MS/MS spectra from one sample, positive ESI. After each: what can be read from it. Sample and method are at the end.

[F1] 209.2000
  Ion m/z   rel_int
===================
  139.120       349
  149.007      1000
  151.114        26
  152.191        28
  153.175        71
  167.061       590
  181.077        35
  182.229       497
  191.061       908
The ion is C13H25N2+. A better scan would help confirm this. Some main peaks are unassigned, so the spectrum may be mixed. tR 1657 s.

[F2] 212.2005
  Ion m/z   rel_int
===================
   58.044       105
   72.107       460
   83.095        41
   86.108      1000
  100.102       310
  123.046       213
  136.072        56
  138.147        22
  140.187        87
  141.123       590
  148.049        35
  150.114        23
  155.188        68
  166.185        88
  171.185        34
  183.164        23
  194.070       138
Best ion formula, uncertain: C13H26NO+. A better scan would help confirm this. Some main peaks are unassigned, so the spectrum may be mixed. tR 1674 s.

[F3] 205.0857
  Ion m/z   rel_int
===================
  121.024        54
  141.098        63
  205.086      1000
The ion is C12H13O3+. A better scan would help confirm this. tR 1688 s.

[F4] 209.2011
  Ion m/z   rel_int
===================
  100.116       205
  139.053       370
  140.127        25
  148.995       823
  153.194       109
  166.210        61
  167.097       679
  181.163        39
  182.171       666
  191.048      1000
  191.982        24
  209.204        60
The ion is C13H25N2+. A better scan would help confirm this. Some main peaks are unassigned, so the spectrum may be mixed. tR 1689 s.

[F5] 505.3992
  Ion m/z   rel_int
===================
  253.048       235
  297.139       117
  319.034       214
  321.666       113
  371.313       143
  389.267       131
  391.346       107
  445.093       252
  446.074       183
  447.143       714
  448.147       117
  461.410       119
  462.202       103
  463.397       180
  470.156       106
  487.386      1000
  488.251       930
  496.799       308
Best ion formula, uncertain: C30H53N2O4+. tR 1697 s.

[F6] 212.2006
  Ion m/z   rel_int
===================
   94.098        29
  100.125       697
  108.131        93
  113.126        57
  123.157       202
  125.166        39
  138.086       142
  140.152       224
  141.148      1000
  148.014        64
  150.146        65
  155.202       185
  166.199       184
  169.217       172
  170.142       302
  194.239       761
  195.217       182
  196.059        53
Best ion formula, uncertain: C13H26NO+. Some main peaks are unassigned, so the spectrum may be mixed. tR 1702 s.

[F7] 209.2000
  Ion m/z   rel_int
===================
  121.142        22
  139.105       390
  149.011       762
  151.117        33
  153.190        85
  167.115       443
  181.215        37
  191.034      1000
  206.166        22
Best ion formula, uncertain: C13H25N2+. A better scan would help confirm this. Some main peaks are unassigned, so the spectrum may be mixed. tR 1710 s.

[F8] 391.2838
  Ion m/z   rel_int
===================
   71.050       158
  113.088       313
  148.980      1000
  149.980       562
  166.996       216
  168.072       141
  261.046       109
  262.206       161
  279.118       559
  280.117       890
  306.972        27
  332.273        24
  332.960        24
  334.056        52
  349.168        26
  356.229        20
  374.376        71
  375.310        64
Best ion formula, uncertain: C24H39O4+. A better scan would help confirm this. Some main peaks are unassigned, so the spectrum may be mixed. tR 1724 s.

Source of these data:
Mass spectrometer: LTQ Velos ETD
Study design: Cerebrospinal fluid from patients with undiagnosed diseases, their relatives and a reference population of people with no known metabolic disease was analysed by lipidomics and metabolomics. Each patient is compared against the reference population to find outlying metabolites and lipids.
Run type: blank
Method: LC-MS/MS lipidomics, positive mode
Dataset: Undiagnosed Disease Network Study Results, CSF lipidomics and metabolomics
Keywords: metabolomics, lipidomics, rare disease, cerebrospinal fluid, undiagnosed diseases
